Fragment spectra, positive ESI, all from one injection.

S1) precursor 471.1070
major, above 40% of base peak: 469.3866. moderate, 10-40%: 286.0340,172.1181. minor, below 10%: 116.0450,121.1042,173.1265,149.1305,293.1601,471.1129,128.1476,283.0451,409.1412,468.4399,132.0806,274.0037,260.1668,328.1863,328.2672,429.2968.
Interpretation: The ion is C26H16N4NaO4+. Another ion of the same compound would help confirm this. Some main peaks are unassigned, so the spectrum may be mixed. It comes off at 7.1 min.

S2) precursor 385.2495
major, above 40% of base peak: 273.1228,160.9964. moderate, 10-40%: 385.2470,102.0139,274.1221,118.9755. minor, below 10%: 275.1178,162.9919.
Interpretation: C19H37N4S2+; most likely C19H36N4S2 as [M+H]+. No structure assigned. It comes off at 7.1 min.
Chance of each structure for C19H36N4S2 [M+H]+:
  6-(dioctylamino)-1H-1,3,5-triazine-2,4-dithione, CCCCCCCCN(CCCCCCCC)c1nc(=S)[nH]c(=S)[nH]1, p=0.10
  6-[bis(2-ethylhexyl)amino]-1H-1,3,5-triazine-2,4-dithione, CCCCC(CC)CN(CC(CC)CCCC)c1nc(=S)[nH]c(=S)[nH]1, p=0.06
  none of these, p=0.84
Annotated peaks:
  273.1228: C11H21N4S2+
  385.2470: precursor

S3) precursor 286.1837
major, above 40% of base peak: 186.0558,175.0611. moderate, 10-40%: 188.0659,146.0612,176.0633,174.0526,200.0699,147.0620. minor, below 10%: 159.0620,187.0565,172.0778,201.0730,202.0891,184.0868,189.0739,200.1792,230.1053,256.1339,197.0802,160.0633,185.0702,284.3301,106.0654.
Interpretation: Probably not a sample metabolite as such: calcium adduct ion, CaC15H29NNa+. It comes off at 7.2 min.

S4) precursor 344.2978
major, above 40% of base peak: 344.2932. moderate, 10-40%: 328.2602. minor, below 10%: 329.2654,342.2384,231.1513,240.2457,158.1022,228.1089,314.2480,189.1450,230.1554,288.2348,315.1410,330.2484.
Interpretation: Best ion formula, uncertain: C23H38NO+. This scan alone may not settle the call. It comes off at 7.3 min.
Annotated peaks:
  230.1554: C15H20NO+
  288.2348: C19H30NO+ (C4H8 lost)
  314.2480: C21H32NO+ (C2H6 lost)
  328.2602: C22H34NO+ (CH4 lost)
  344.2932: precursor

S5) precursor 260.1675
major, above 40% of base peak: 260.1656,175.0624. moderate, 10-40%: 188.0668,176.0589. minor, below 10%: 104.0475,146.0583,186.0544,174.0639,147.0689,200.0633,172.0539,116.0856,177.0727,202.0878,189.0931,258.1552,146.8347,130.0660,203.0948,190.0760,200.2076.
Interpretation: [M+H]+ of C16H21NO2; a weak lead is 2-heptyl-3-hydroxy-4(1H)-Quinolone, CCCCCCCc1nc2ccccc2c(O)c1O or something close to it. It comes off at 7.3 min.
Chance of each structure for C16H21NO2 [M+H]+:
  2-heptyl-3-hydroxy-4(1H)-Quinolone, CCCCCCCc1nc2ccccc2c(O)c1O, p=0.44
  none of these, p=0.56
Annotated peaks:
  104.0475: C7H6N+
  130.0660: C9H8N+
  146.0583: C9H8NO+
  189.0931: C12H13O2+ (C4H9N lost)
  202.0878: C12H12NO2+ (C4H10 lost)
  260.1656: precursor

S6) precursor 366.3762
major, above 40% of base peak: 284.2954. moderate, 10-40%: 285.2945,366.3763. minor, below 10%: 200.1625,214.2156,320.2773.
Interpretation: Likely N-cyclohexyloctadecanamide, CCCCCCCCCCCCCCCCCC(=O)NC1CCCCC1 or a close isomer (C24H47NO, [M+H]+). It comes off at 7.3 min.
Chance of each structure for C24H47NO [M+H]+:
  N-cyclohexyloctadecanamide, CCCCCCCCCCCCCCCCCC(=O)NC1CCCCC1, p=0.76
  none of these, p=0.24
Annotated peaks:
  214.2156: C13H28NO+
  284.2954: C18H38NO+ (C6H10 lost)
  366.3763: precursor

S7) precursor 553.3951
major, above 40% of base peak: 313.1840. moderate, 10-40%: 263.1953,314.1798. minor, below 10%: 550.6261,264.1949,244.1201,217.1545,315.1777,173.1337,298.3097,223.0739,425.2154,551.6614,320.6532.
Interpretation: Best ion formula, uncertain: C30H58NaO5S+. This scan alone may not settle the call. It comes off at 7.6 min.
Chance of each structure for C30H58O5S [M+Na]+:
  Didodecyl 3,3'-sulphinylbispropionate, CCCCCCCCCCCCOC(=O)CC[S+]([O-])CCC(=O)OCCCCCCCCCCCC, p=0.24
  none of these, p=0.76
Annotated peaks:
  217.1545: C13H22NaO+
  263.1953: C15H28NaO2+

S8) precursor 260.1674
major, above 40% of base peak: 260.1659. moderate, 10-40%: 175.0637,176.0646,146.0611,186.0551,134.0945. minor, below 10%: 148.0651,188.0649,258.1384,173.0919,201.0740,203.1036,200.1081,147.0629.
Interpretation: Best ion formula, uncertain: C16H22NO2+. This scan alone may not settle the call. It comes off at 7.7 min.

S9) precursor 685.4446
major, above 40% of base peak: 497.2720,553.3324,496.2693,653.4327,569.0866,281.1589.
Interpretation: Best ion formula, uncertain: C42H63NaO4P+. Another ion of the same compound would help confirm this. It comes off at 8.4 min.

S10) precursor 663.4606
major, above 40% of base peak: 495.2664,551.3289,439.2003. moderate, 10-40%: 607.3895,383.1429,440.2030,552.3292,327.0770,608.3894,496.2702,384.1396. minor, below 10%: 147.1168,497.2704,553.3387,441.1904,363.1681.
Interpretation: [M+H]+ of C42H63O4P, probably Tris(2,4-di-tert-butylphenyl)phosphate, CC(C)(C)c1ccc(OP(=O)(Oc2ccc(C(C)(C)C)cc2C(C)(C)C)Oc2ccc(C(C)(C)C)cc2C(C)(C)C)c(C(C)(C)C)c1. Class: Organic phosphoric acids and derivatives. It comes off at 8.6 min.
Chance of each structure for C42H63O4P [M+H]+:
  Tris(2,4-di-tert-butylphenyl)phosphate, CC(C)(C)c1ccc(OP(=O)(Oc2ccc(C(C)(C)C)cc2C(C)(C)C)Oc2ccc(C(C)(C)C)cc2C(C)(C)C)c(C(C)(C)C)c1, p=0.83
  none of these, p=0.17
Annotated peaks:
  147.1168: C11H15+
  363.1681: C20H28O4P+
  383.1429: C22H24O4P+
  439.2003: C26H32O4P+
  495.2664: C30H40O4P+
  551.3289: C34H48O4P+
  553.3387: C34H50O4P+
  607.3895: C38H56O4P+ (C4H8 lost)

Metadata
Species: Pseudomonas aeruginosa
MS platform: microTOF LC
Sample: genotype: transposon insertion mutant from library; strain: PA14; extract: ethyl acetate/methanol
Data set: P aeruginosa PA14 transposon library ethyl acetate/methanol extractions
Tags: proteomics
Accession: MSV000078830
